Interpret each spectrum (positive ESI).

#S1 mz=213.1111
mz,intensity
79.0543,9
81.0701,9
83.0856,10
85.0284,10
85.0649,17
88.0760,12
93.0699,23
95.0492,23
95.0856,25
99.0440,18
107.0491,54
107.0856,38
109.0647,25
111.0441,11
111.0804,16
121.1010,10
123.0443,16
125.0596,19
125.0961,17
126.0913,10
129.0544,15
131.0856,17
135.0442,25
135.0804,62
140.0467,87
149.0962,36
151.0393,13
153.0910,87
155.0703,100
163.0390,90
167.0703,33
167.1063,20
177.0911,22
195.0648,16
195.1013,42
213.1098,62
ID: Precursor loses H2O to 195.1013, C2H6O to 167.0703, C2H4O2 to 153.0910, CH2O2 + H2O to 149.0962. Small ions: 123.0443 C7H7O2+, 121.1010 C9H13+, 107.0856 C8H11+, 95.0856 C7H11+, 93.0699 C7H9+, 88.0760 C4H10NO+, 85.0649 C5H9O+, 85.0284 C4H5O2+, 83.0856 C6H11+, 81.0701 C6H9+, 79.0543 C6H7+. Elutes at 1.6 min.

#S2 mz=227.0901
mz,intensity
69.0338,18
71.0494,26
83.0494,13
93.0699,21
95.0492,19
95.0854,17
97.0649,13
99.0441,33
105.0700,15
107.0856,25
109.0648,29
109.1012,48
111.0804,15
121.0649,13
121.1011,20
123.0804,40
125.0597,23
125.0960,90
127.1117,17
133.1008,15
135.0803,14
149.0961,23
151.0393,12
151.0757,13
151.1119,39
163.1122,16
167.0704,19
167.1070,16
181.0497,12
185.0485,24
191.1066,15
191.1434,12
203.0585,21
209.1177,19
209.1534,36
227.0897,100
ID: Ranked ion formulas (unconfirmed): C11H15O5+ (81% of fragment height). If right, neutral C11H14O5, [M+H]+. If C11H15O5+: peaks explained: 181.0497 C9H9O4+, 167.0704 C9H11O3+, 151.0757 C9H11O2+, 151.0393 C8H7O3+, 149.0961 C10H13O+, 135.0803 C9H11O+, 127.1117 C8H15O+, 125.0960 C8H13O+, 125.0597 C7H9O2+, 121.1011 C9H13+, 121.0649 C8H9O+, 111.0804 C7H11O+, 109.1012 C8H13+, 109.0648 C7H9O+, 107.0856 C8H11+, 105.0700 C8H9+, 99.0441 C5H7O2+, 97.0649 C6H9O+, 95.0854 C7H11+, 95.0492 C6H7O+, 93.0699 C7H9+, 83.0494 C5H7O+, 71.0494 C4H7O+, 69.0338 C4H5O+. Elutes at 1.5 min.

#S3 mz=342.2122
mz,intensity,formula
69.0339,7,C4H5O+
85.0286,5,C4H5O2+
87.0442,22,C4H7O2+
89.0596,36,C4H9O2+
103.0389,44,C4H7O3+
107.1080,5,
123.0439,5,C7H7O2+
125.0596,5,C7H9O2+
133.0860,19,C6H13O3+
140.0676,37,
147.0639,5,
155.0715,8,
165.0907,5,C10H13O2+
175.0964,10,C8H15O4+
177.1122,7,C8H17O4+
178.9254,5,
181.0495,100,C9H9O4+
186.9231,5,
191.0907,6,
204.9334,33,
222.9440,25,
229.0388,6,
279.1445,7,C12H23O7+ loss of C2H9NO
297.1537,12,C12H25O8+ loss of C2H7N
319.0015,19,
323.1455,9,
ID: Ion C14H32NO8+, likely [M+NH4]+ of C14H28O8; structure open. A better scan would help confirm this. Elutes at 1.5 min.

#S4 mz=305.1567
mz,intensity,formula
69.0698,1,C5H9+
71.0492,1,C4H7O+
83.0495,1,C5H7O+
99.0442,2,C5H7O2+
99.0807,1,C6H11O+
101.0601,1,C5H9O2+
105.0702,1,C8H9+
107.0859,1,C8H11+
109.0649,1,C7H9O+
123.0441,4,C7H7O2+
125.0598,1,C7H9O2+
125.0963,1,C8H13O+
127.0755,1,C7H11O2+
137.0597,15,C8H9O2+
138.0630,11,
139.0387,1,C7H7O3+
139.0651,1,
149.0966,1,C10H13O+
165.0909,1,C10H13O2+
167.1063,1,C10H15O2+
173.0955,1,
181.0496,1,
191.1066,1,
203.0592,1,
205.1224,1,
207.1387,1,
209.0819,1,
209.1184,1,C12H17O3+ loss of H9NaO4
223.1331,1,
225.1515,2,
241.0366,1,
243.1594,1,
251.1272,1,
259.0869,1,
300.1465,1,
305.1569,100,C12H26NaO7+ (precursor)
ID: Ion C12H26NaO7+, likely [M+Na]+ of C12H26O7; structure open. This ion alone may not settle the call. Elutes at 1.7 min.

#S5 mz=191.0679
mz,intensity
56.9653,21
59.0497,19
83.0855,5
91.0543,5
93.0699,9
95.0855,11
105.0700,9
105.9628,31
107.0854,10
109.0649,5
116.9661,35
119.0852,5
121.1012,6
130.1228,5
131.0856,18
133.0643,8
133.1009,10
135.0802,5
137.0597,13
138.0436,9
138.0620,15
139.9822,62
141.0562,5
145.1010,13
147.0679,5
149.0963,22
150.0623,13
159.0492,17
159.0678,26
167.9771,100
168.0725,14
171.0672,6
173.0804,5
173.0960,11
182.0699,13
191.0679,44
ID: Ion formula probably C9H12NaO3+. A better scan would help confirm this. Much of the strong signal is not assigned to this ion. Elutes at 1.6 min.

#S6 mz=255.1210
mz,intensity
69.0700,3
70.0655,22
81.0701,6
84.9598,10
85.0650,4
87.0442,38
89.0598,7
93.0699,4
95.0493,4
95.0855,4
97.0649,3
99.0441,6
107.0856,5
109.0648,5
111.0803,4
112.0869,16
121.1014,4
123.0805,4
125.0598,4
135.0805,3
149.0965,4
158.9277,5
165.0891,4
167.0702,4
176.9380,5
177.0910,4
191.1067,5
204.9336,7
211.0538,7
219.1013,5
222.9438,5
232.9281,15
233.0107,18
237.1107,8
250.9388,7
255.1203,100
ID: Precursor loses H2O to 237.1107, 2 H2O to 219.1013. Small ions: 121.1014 C9H13+, 112.0869 C5H10N3+, 107.0856 C8H11+, 95.0855 C7H11+, 95.0493 C6H7O+, 93.0699 C7H9+, 89.0598 C4H9O2+, 87.0442 C4H7O2+, 85.0650 C5H9O+, 81.0701 C6H9+, 70.0655 C4H8N+, 69.0700 C5H9+. Possible markers: 89.0598 (polyethylene glycol unit), 70.0655 (proline immonium). Elutes at 1.7 min.

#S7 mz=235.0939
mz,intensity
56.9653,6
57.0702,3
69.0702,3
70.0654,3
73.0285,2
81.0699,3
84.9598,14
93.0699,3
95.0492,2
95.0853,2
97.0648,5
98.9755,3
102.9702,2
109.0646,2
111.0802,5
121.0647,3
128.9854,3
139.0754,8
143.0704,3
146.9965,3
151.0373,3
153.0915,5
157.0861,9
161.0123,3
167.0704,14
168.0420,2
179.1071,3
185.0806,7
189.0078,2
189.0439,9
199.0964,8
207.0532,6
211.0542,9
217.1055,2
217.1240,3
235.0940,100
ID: Small ions: 157.0861 C8H13O3+, 95.0853 C7H11+, 93.0699 C7H9+, 81.0699 C6H9+, 73.0285 C3H5O2+, 70.0654 C4H8N+, 69.0702 C5H9+, 57.0702 C4H9+. Possible markers: 70.0654 (proline immonium). Elutes at 1.6 min.

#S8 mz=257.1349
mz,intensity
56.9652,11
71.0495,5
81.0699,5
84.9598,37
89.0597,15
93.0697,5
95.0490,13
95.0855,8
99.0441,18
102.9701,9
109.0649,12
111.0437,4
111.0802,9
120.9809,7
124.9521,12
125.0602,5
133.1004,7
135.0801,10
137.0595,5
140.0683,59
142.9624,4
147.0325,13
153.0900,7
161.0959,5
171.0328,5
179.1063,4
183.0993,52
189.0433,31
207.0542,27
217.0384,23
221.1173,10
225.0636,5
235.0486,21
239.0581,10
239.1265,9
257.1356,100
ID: Small ions: 133.1004 C10H13+, 95.0855 C7H11+, 93.0697 C7H9+, 89.0597 C4H9O2+, 81.0699 C6H9+, 71.0495 C4H7O+. Possible markers: 89.0597 (polyethylene glycol unit). Elutes at 1.5 min.

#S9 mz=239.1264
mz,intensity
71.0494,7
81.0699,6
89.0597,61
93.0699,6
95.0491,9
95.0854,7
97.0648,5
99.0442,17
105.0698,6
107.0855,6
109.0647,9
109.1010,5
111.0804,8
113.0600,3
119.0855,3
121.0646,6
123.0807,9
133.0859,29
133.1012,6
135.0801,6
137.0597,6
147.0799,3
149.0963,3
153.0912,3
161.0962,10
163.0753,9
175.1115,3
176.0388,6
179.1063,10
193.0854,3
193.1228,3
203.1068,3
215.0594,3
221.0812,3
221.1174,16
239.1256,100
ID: Ranked ion formulas (unconfirmed): C13H19O4+ (96% of fragment height). If right, neutral C13H18O4, [M+H]+. If C13H19O4+: assigned ions: 221.1174 C13H17O3+, 203.1068 C13H15O2+, 193.1228 C12H17O2+, 193.0854 C11H13O3+, 179.1063 C11H15O2+, 175.1115 C12H15O+, 163.0753 C10H11O2+, 161.0962 C11H13O+, 153.0912 C9H13O2+, 149.0963 C10H13O+, 147.0799 C10H11O+, 137.0597 C8H9O2+, 135.0801 C9H11O+, 133.1012 C10H13+, 133.0859 C6H13O3+, 121.0646 C8H9O+, 119.0855 C9H11+, 113.0600 C6H9O2+, 111.0804 C7H11O+, 109.1010 C8H13+, 109.0647 C7H9O+, 107.0855 C8H11+, 105.0698 C8H9+, 99.0442 C5H7O2+, 97.0648 C6H9O+, 95.0854 C7H11+, 95.0491 C6H7O+, 93.0699 C7H9+, 89.0597 C4H9O2+, 81.0699 C6H9+, 71.0494 C4H7O+. Precursor loses C2H4O2 to 179.1063. Elutes at 1.6 min.

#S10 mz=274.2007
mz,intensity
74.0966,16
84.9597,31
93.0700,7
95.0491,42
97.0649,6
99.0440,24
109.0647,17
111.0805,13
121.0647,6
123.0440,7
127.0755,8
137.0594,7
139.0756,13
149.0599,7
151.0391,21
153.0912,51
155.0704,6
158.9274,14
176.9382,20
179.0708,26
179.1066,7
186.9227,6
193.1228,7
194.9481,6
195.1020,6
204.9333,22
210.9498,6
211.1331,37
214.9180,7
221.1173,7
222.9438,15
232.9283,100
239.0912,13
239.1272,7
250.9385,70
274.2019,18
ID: Ion formula probably C14H28NO4+. A better scan would help confirm this. Much of the strong signal is not assigned to this ion. Elutes at 1.7 min.

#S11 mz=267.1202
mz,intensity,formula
59.0496,4,C3H7O+
81.0699,3,C6H9+
85.0648,2,C5H9O+
87.0442,1,C4H7O2+
89.0598,7,C4H9O2+
95.0491,2,C6H7O+
95.0855,2,C7H11+
97.0648,2,C6H9O+
99.0441,5,C5H7O2+
101.0596,1,C5H9O2+
103.0391,5,C4H7O3+
105.0700,1,C8H9+
107.0857,1,C8H11+
109.0648,4,C7H9O+
111.0802,2,C7H11O+
121.0648,1,C8H9O+
121.1012,1,C9H13+
123.0804,4,
131.0852,1,C10H11+
149.0963,3,C10H13O+
151.0755,1,C9H11O2+
163.1115,2,C11H15O+
167.1067,3,C10H15O2+
173.0961,3,C12H13O+ loss of H7NaO4
185.0811,1,C9H13O4+ loss of C3H7NaO
189.1272,2,
191.1066,4,C12H15O2+ loss of H5NaO3
203.0588,3,
207.1372,3,
209.0789,4,C9H14NaO4+ loss of C3H6O
209.1174,11,C12H17O3+ loss of H3NaO2
223.1542,3,
231.1375,3,
249.1113,5,
249.1476,5,
267.1201,100,C12H20NaO5+ (precursor)
ID: Ion C12H20NaO5+, likely [M+Na]+ of C12H20O5; structure open. Elutes at 1.7 min.

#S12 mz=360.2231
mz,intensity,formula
87.0442,100,C4H7O2+
89.0598,11,C4H9O2+
113.0597,7,C6H9O2+
131.0703,23,C6H11O3+
133.0858,4,C6H13O3+
175.0967,6,C8H15O4+
181.0496,19,C9H9O4+
219.1228,10,
ID: Ion formula probably C14H34NO9+. Elutes at 1.7 min.

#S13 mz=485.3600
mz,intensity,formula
102.0914,100,C5H12NO+
123.1168,9,C9H15+
140.0679,12,
184.1696,6,C11H22NO+ from *C1CC(C)(C)N(CCO)C(C)(C)C1
285.1677,9,
302.1951,12,C15H28NO5+ from *OC(=O)CCC(=O)OC1CC(C)(C)N(CCO)C(C)(C)C1
485.3582,58,C26H49N2O6+ (precursor)
ID: Likely CC1(C)CC(OC(=O)CCC(=O)OC2CC(C)(C)N(CCO)C(C)(C)C2)CC(C)(C)N1CCO (C26H48N2O6, [M+H]+). Class: Piperidines. Elutes at 1.6 min.
Structure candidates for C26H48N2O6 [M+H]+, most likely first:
- 0.71 CC1(C)CC(OC(=O)CCC(=O)OC2CC(C)(C)N(CCO)C(C)(C)C2)CC(C)(C)N1CCO
- 0.04 CCON1C(C)(C)CC(OC(=O)CCC(=O)OC2CC(C)(C)N(OCC)C(C)(C)C2)CC1(C)C
- 0.25 other

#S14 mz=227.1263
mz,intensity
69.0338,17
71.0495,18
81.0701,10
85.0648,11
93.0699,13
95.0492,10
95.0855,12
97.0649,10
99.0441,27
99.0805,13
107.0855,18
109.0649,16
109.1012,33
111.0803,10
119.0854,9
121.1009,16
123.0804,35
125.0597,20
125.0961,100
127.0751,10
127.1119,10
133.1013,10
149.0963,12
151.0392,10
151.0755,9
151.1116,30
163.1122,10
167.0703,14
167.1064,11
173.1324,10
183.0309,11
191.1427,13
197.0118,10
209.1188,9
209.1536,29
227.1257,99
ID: Ranked ion formulas (unconfirmed): C12H19O4+ (87% of fragment height). If C12H19O4+: fragments: 167.1064 C10H15O2+, 167.0703 C9H11O3+, 163.1122 C11H15O+, 151.1116 C10H15O+, 151.0755 C9H11O2+, 149.0963 C10H13O+, 133.1013 C10H13+, 127.1119 C8H15O+, 127.0751 C7H11O2+, 125.0961 C8H13O+, 125.0597 C7H9O2+, 121.1009 C9H13+, 119.0854 C9H11+, 111.0803 C7H11O+, 109.1012 C8H13+, 109.0649 C7H9O+, 107.0855 C8H11+, 99.0805 C6H11O+, 99.0441 C5H7O2+, 97.0649 C6H9O+, 95.0855 C7H11+, 95.0492 C6H7O+, 93.0699 C7H9+, 85.0648 C5H9O+, 81.0701 C6H9+, 71.0495 C4H7O+, 69.0338 C4H5O+. Precursor loses C2H4O2 to 167.1064. Elutes at 1.6 min.

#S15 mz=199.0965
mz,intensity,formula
71.0494,18,C4H7O+
74.0967,83,
81.0698,17,C6H9+
93.0699,65,C7H9+
95.0491,92,C6H7O+
97.0649,33,C6H9O+
99.0440,50,C5H7O2+
100.0756,29,
106.9924,15,
107.0857,30,C8H11+ loss of C2H4O4
109.0647,23,C7H9O+ loss of C3H6O3
111.0805,100,C7H11O+ loss of C3H4O3
121.0647,21,C8H9O+ loss of C2H6O3
123.0441,29,C7H7O2+ loss of C3H8O2
123.0805,20,
125.0024,45,
128.9507,79,
135.0805,86,C9H11O+ loss of CH2O2 + H2O
135.9454,27,
139.0752,61,C8H11O2+ loss of C2H4O2
140.0468,76,C7H8O3+•
141.0548,29,C7H9O3+ loss of C3H6O
146.9613,54,
153.0910,44,C9H13O2+ loss of CH2O2
153.9557,19,
155.0706,27,C8H11O3+ loss of C2H4O
157.0862,15,C8H13O3+ loss of C2H2O
158.0023,21,
158.9613,27,
163.0755,45,C10H11O2+ loss of 2 H2O
163.1115,16,
176.0130,17,
176.9822,23,
181.0857,57,C10H13O3+ loss of H2O
181.1218,22,
199.0959,44,C10H15O4+ (precursor)
ID: Ion C10H15O4+, likely [M+H]+ of C10H14O4; structure open. Elutes at 1.6 min.
Structure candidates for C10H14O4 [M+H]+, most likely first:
- 0.10 1-(2-methyl-5-oxooxolan-2-yl)pentane-1,4-dione, CC(=O)CCC(=O)C1(C)CCC(=O)O1
- 0.90 other

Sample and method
Sample origin: Homo sapiens
Instrument: Q Exactive
Sample: clinical group: healthy; extract: ethanol-water (9:1); method: C18 positive ESI, Q Exactive; material: anal region
Dataset: Amerindians UrbanizationGradient
Accession: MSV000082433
